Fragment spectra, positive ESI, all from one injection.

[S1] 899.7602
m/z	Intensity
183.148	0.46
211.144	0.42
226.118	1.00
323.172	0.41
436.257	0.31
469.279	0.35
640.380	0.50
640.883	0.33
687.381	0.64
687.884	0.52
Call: No annotation. Retention 5.0 min.

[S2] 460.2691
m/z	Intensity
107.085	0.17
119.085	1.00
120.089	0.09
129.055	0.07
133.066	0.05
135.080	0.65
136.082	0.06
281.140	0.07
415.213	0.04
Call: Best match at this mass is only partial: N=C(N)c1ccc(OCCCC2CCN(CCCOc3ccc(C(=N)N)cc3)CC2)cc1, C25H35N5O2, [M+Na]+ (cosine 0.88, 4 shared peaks). Low-mass fragments fit 129.055 C6H9O3+, 119.085 C9H11+, 107.085 C8H11+. Retention 5.8 min.

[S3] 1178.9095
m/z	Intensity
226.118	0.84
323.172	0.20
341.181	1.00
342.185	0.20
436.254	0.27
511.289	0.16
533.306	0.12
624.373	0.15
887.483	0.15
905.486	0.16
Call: Unassigned. Retention 5.0 min.

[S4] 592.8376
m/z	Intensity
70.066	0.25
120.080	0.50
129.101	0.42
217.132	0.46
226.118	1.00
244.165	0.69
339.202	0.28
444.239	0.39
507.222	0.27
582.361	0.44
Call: Low-mass fragments fit 120.080 C8H10N+, 70.066 C4H8N+. Often a marker: 120.080 (phenylalanine immonium), 70.066 (proline immonium); isomers are possible. Retention 4.0 min.

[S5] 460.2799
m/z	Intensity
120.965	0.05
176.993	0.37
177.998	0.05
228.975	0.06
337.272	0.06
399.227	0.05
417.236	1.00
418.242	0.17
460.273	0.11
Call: A weak lead: LPE O-16:1, C21H44NO6P, [M+Na]+. Estimated probability 0.54. Retention 6.6 min.
Peak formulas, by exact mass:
  460.273 C21H44NNaO6P+ precursor
  417.236 C19H39NaO6P+
  399.227 C19H37NaO5P+

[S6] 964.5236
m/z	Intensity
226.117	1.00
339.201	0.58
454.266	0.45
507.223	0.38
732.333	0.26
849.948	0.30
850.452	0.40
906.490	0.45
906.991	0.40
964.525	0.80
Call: Unknown. Retention 4.4 min.

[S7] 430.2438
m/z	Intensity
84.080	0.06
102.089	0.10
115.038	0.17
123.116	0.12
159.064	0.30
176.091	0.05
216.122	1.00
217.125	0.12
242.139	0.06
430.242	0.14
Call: [M+H]+ of C21H35NO8, probably COC(=O)CCC(=O)OCCN1C(C)(C)CC(OC(=O)CCC(=O)OC)CC1(C)C. Likely class: Carboxylic acids and derivatives. Estimated probability 0.78. Retention 3.4 min.
Peak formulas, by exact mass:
  430.242 C21H36NO8+ precursor
  242.139 C12H20NO4+
  216.122 C10H18NO4+
  176.091 C7H14NO4+
  159.064 C7H11O4+
  123.116 C9H15+
  115.038 C5H7O3+
  84.080 C5H10N+ tetrahydropyridinium (piperidine type)
Ranked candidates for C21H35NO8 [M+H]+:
  COC(=O)CCC(=O)OCCN1C(C)(C)CC(OC(=O)CCC(=O)OC)CC1(C)C (0.78)
  not listed (0.22)

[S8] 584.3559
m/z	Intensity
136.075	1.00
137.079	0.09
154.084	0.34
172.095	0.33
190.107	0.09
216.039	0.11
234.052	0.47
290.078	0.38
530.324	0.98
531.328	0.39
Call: Precursor loses 3 H2O to 530.324. Retention 6.7 min.

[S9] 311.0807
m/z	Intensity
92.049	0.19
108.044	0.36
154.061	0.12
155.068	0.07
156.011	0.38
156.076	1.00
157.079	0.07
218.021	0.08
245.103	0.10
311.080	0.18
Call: [M+H]+ of C12H14N4O4S, probably Sulfadimethoxine, COc1cc(NS(=O)(=O)c2ccc(N)cc2)nc(OC)n1. Estimated probability 0.79. Retention 3.9 min.
Peak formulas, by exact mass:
  311.080 C12H15N4O4S+ precursor
  245.103 C12H13N4O2+
  218.021 C6H8N3O4S+
  156.076 C6H10N3O2+
  156.011 C6H6NO2S+
  154.061 C6H8N3O2+
  108.044 C6H6NO+
  92.049 C6H6N+
Ranked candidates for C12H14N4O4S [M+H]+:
  Sulfadimethoxine, COc1cc(NS(=O)(=O)c2ccc(N)cc2)nc(OC)n1 (0.79)
  sulphamoprine, COc1cc(OC)nc(NS(=O)(=O)c2ccc(N)cc2)n1 (0.09)
  Sulfadoxine, COc1ncnc(NS(=O)(=O)c2ccc(N)cc2)c1OC (0.05)
  not listed (0.07)

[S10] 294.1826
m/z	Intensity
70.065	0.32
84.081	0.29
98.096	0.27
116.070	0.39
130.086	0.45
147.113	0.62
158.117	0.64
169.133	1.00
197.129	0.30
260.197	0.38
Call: Low-mass fragments fit 116.070 C5H10NO2+, 98.096 C6H12N+, 84.081 C5H10N+, 70.065 C4H8N+. Often a marker: 84.081 (lysine or pipecolate immonium), 70.065 (proline immonium); isomers are possible. Retention 2.8 min.

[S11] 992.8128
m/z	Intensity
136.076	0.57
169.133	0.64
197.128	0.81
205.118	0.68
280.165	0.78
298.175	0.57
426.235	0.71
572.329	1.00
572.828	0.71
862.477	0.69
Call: Low-mass fragments fit 136.076 C8H10NO+. Often a marker: 136.076 (tyrosine immonium); isomers are possible. Retention 4.5 min.

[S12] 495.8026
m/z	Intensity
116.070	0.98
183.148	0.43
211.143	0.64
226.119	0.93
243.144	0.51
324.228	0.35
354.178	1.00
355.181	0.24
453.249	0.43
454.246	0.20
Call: Low-mass fragments fit 116.070 C5H10NO2+. Retention 3.7 min.

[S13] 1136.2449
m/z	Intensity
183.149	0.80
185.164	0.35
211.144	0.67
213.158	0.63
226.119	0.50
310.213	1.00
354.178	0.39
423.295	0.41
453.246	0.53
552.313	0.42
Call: No confident match or formula. Retention 4.7 min.

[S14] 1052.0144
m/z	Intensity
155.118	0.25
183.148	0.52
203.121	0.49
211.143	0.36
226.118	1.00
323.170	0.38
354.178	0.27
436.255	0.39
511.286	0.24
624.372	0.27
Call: Low-mass fragments fit 155.118 C8H15N2O+. Retention 5.3 min.

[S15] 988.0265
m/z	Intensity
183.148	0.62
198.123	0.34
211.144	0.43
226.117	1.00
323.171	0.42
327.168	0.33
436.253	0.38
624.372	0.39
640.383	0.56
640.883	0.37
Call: No annotation. Retention 5.2 min.

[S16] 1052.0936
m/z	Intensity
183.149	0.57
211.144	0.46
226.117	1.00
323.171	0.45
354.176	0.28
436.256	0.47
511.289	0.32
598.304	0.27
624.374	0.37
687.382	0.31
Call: Unknown. Retention 5.1 min.

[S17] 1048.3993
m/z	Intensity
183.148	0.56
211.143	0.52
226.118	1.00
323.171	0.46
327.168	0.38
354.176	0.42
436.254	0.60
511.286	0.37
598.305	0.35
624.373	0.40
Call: Unknown. Retention 5.2 min.

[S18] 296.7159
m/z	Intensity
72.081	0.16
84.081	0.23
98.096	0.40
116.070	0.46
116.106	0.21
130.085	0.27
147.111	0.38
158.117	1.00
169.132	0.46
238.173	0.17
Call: Low-mass fragments fit 84.081 C5H10N+, 72.081 C4H10N+. Often a marker: 84.081 (lysine or pipecolate immonium); isomers are possible. Retention 2.8 min.

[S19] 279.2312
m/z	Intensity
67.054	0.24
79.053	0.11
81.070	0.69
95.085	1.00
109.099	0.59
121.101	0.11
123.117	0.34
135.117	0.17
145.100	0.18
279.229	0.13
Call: Probably FA 18:3, C18H30O2, as [M+H]+. Estimated probability 0.82. Retention 7.7 min.
Peak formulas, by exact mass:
  279.229 C18H31O2+ precursor
  145.100 C11H13+
  135.117 C10H15+
  123.117 C9H15+
  121.101 C9H13+
  95.085 C7H11+
  81.070 C6H9+
  79.053 C6H7+
  67.054 C5H7+

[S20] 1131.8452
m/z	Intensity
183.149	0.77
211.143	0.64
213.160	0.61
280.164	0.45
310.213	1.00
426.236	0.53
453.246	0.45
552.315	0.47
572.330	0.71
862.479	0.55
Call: No confident match or formula. Retention 4.7 min.

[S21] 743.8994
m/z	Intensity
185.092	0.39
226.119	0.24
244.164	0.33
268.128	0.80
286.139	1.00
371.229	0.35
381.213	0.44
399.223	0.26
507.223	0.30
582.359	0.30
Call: No confident match or formula. Retention 4.0 min.

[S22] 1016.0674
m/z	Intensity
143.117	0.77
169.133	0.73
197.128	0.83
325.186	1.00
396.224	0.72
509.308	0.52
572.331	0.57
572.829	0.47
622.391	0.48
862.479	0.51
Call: Unknown. Retention 4.5 min.

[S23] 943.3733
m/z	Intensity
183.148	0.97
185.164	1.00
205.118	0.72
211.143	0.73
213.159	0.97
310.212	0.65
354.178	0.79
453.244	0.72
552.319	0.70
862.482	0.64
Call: No confident match or formula. Retention 4.7 min.

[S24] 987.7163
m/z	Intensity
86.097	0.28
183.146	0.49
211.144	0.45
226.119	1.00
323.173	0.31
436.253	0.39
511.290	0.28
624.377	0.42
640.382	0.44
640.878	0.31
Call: Low-mass fragments fit 86.097 C5H12N+. Often a marker: 86.097 (leucine or isoleucine immonium); isomers are possible. Retention 5.3 min.

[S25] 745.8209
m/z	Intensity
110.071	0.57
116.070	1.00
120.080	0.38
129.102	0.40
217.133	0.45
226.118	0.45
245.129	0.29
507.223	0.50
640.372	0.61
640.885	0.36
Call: Low-mass fragments fit 120.080 C8H10N+, 116.070 C5H10NO2+. Often a marker: 120.080 (phenylalanine immonium); isomers are possible. Retention 4.7 min.

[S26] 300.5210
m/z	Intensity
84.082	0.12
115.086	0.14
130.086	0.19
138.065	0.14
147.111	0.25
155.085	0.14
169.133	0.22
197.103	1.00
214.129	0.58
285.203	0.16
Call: Unassigned. Retention 2.9 min.

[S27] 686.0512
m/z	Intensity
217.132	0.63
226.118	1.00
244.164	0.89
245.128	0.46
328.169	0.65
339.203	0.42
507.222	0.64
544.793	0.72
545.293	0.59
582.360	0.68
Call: Unknown. Retention 4.1 min.

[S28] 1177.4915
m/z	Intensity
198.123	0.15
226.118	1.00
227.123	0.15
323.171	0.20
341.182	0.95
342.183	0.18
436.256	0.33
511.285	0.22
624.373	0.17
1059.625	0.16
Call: No confident match or formula. Retention 5.1 min.

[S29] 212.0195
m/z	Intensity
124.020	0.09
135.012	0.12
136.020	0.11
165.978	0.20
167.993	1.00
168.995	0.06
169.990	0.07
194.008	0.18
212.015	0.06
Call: [M+H]+ of C9H9NOS2, probably 2-(1,3-benzothiazol-2-ylsulfanyl)ethanol, OCCSc1nc2ccccc2s1. Estimated probability 0.73. Retention 4.3 min.
Peak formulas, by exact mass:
  194.008 C9H8NS2+
  167.993 C7H6NS2+
  165.978 C7H4NS2+
  136.020 C7H6NS+
  135.012 C7H5NS+•
  124.020 C6H6NS+
Ranked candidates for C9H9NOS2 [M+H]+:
  2-(1,3-benzothiazol-2-ylsulfanyl)ethanol, OCCSc1nc2ccccc2s1 (0.73)
  1-(1,3-benzothiazol-2-ylsulfanyl)ethanol, CC(O)Sc1nc2ccccc2s1 (0.03)
  2-(2,1-benzothiazol-3-ylsulfanyl)ethanol, OCCSc1snc2ccccc12 (0.03)
  not listed (0.21)

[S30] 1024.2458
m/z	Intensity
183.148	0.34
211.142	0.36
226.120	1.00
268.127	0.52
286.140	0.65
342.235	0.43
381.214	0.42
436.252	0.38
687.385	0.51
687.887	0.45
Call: Unassigned. Retention 5.1 min.

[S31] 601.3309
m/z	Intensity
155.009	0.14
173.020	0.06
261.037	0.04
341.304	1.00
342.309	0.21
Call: Probably LPI 18:0, C27H53O12P, as [M+H]+. Estimated probability 0.77. Retention 6.9 min.
Peak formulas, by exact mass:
  341.304 C21H41O3+
  173.020 C3H10O6P+
  155.009 C3H8O5P+

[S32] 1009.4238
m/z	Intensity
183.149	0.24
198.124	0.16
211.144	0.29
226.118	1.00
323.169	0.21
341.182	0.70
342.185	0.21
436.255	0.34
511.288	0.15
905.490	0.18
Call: Unassigned. Retention 5.1 min.

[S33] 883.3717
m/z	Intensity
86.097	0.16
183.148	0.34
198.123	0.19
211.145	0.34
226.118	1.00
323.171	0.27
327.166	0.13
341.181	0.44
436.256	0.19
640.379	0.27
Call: Low-mass fragments fit 86.097 C5H12N+. Often a marker: 86.097 (leucine or isoleucine immonium); isomers are possible. Retention 5.1 min.

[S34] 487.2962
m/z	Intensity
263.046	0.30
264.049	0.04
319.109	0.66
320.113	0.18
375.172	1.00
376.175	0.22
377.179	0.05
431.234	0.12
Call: [M+H]+ of C29H43O4P; best candidate, uncertain: CC(C)(C)c1cc2c(c(C(C)(C)C)c1)OP(=O)(O)Oc1c(cc(C(C)(C)C)cc1C(C)(C)C)C2. Estimated probability 0.53. Retention 7.6 min.
Peak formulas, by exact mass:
  431.234 C25H36O4P+
  375.172 C21H28O4P+
  319.109 C17H20O4P+
Ranked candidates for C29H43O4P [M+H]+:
  CC(C)(C)c1cc2c(c(C(C)(C)C)c1)OP(=O)(O)Oc1c(cc(C(C)(C)C)cc1C(C)(C)C)C2 (0.53)
  CC(C)(C)c1ccc2c(C(C)(C)C)c1Cc1c(C(C)(C)C)ccc(c1C(C)(C)C)OP(=O)(O)O2 (0.04)
  COP1(=O)Oc2c(cc(C(C)(C)C)cc2C(C)(C)C)-c2cc(C(C)(C)C)cc(C(C)(C)C)c2O1 (0.04)
  CC(C)(C)c1cc2c(c(C(C)(C)C)c1)Cc1c(cc(C(C)(C)C)cc1C(C)(C)C)OP(=O)(O)O2 (0.04)
  not listed (0.35)

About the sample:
Organism or sample type: Homo sapiens
Acquired on: maXis
Study design: Human breast milk from mothers of late preterm infants was profiled by untargeted metabolomics.
Preparation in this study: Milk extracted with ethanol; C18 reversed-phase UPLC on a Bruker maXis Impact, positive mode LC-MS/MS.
Sample metadata: method: C18 RP-UPLC, positive mode, Bruker maXis Impact; material: breast milk; extract: ethanol; clinical group: healthy
Keywords: SEED, untargeted metabolomics, human breast milk
